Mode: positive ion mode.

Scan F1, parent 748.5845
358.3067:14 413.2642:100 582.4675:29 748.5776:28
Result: Formula candidates: C41H83NO8P+ (96% of fragment height). Retention time: 232 s.

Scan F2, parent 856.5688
177.0903:7[C11H13O2+] 184.0725:11[C5H15NO4P+] 371.2083:1 560.4168:1 570.3513:1[C30H53NO7P+] 570.3773:1[C27H57NO9P+] 570.4318:15 820.5459:2[C46H79NO9P+ (2 H2O lost)] 838.5610:5[C46H81NO10P+ (H2O lost)] 856.5665:100[C46H83NO11P+ precursor]
Result: Best ion formula, uncertain: C46H83NO11P+. Retention time: 245 s.

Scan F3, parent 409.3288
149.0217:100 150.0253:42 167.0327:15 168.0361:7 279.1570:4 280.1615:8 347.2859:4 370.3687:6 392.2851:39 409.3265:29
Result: Ion formula C23H46NaO4+; adduct and structure open. This ion alone may not settle the call. Retention time: 244 s.

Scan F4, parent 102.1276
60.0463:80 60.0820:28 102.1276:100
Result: C6H16N+; most likely C6H15N as [M+H]+. No structure assigned. Retention time: 238 s.

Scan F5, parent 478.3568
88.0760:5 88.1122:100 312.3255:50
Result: Formula candidates: C25H52NO5S+ (87% of fragment height). By mass alone: 88.1122 C5H14N+. Retention time: 241 s.

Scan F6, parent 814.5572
184.0721:21[C5H15NO4P+] 548.4045:3[C29H59NO6P+] 566.4171:30[C29H61NO7P+] 796.5472:14[C44H79NO9P+ (H2O lost)] 814.5579:100[C44H81NO10P+ precursor]
Result: C44H81NO10P+; most likely C44H80NO10P as [M+H]+. No structure assigned. Retention time: 230 s.
Possible structures (probability): CCC=CCC(O)C=CC1C2CC(OO2)C1CC=CCCCC(=O)OC(COCCCCCCCCCCCCCCCC)COP(=O)([O-])OCC[N+](C)(C)C as [M+H]+ 11%; p-isopgf2-pc, CCCCCCCCCCCCCCCC(=O)OCC(COP(=O)([O-])OCC[N+](C)(C)C)OC(=O)CCCC=CCC1C(O)CC(O)C1C=CC(O)CCCCC as [M+H-H2O]+ 4%; none of these 85%

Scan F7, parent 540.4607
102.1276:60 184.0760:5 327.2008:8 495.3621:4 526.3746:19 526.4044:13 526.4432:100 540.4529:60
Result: Formula candidates: C32H62NO5+ (47% of fragment height). By mass alone: 102.1276 C6H16N+. Retention time: 243 s.

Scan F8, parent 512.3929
125.0584:7[C7H9O2+] 155.0691:7[C8H11O3+] 177.0896:9[C11H13O2+] 317.3190:8[C23H41+] 323.3306:12[C22H43O+] 327.2002:5 333.3111:6 335.3281:10[C23H43O+] 361.3088:6[C24H41O2+] 361.3442:7[C25H45O+] 363.3246:11[C24H43O2+] 379.3551:50[C25H47O2+] 381.3357:7[C24H45O3+] 389.3394:10[C26H45O2+] 391.3546:5[C26H47O2+] 403.3556:5[C27H47O2+] 407.3495:13[C26H47O3+] 413.2647:7 417.3364:6[C27H45O3+ (C2H9NO3 lost)] 421.3665:100[C27H49O3+ (C2H5NO3 lost)] 431.3494:15[C28H47O3+ (CH7NO3 lost)] 435.3436:5[C27H47O4+ (C2H7NO2 lost)] 449.3604:39[C28H49O4+ (CH5NO2 lost)] 459.3463:5[C29H47O4+ (2 H2O + NH3 lost)] 467.3700:49[C28H51O5+ (CH3NO lost)] 477.3547:43[C29H49O5+ (H2O + NH3 lost)] 495.3650:65[C29H51O6+ (NH3 lost)] 512.3927:90[C29H54NO6+ precursor]
Result: C29H54NO6+; most likely C29H50O6 as [M+NH4]+. No structure assigned. Retention time: 231 s.

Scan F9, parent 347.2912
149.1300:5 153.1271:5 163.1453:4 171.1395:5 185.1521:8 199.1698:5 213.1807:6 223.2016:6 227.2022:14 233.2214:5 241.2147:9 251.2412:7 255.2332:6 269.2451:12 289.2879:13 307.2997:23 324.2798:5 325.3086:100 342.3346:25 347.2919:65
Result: Ion formula C21H40NaO2+; adduct and structure open. This ion alone may not settle the call. Retention time: 243 s.

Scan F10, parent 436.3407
149.0220:56[C8H5O3+] 167.0323:13[C8H7O4+] 279.1581:8[C16H23O4+] 301.1385:6 391.2823:44[C24H39O4+ (C2H7N lost)] 413.2642:100 436.3401:53[C26H46NO4+ precursor]
Result: C26H46NO4+; most likely C26H42O4 as [M+NH4]+. No structure assigned. Likely class: Benzene and substituted derivatives. This scan alone may not settle the call. Retention time: 239 s.

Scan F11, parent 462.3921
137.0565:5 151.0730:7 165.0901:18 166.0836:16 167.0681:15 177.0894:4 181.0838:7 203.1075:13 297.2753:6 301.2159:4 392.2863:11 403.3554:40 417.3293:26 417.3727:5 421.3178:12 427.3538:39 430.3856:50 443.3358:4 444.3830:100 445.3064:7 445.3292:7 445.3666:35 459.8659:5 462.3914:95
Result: Neutral losses: NH3 to 445.3666, H2O to 444.3830, H2O + NH3 to 427.3538. Retention time: 244 s.

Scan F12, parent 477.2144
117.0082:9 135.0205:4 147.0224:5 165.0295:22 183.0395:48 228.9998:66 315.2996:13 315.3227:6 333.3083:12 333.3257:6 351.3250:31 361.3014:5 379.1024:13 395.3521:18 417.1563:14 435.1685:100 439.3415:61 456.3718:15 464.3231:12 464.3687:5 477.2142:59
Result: Best ion formula, uncertain: C22H39O7P2+. Retention time: 239 s.

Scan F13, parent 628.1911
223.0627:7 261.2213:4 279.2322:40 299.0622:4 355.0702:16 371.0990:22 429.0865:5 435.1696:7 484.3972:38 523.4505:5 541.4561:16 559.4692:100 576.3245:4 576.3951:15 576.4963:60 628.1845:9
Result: Likely siloxane background ion. This scan alone may not settle the call. Retention time: 240 s.

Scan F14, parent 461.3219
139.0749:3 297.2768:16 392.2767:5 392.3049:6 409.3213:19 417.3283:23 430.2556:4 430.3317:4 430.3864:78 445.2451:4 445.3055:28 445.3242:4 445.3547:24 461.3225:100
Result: Ion formula C26H46NaO5+; adduct and structure open. This ion alone may not settle the call. Much of the strong signal is not assigned to this ion. Retention time: 244 s.

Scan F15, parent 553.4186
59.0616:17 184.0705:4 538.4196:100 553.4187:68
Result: Best ion formula, uncertain: C31H57N2O6+. This ion alone may not settle the call. Much of the strong signal is not assigned to this ion. Retention time: 232 s.

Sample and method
Source: Mus musculus
This injection: time: 10 months; treatment: maternal control diet plus BPA; material: plasma
Project: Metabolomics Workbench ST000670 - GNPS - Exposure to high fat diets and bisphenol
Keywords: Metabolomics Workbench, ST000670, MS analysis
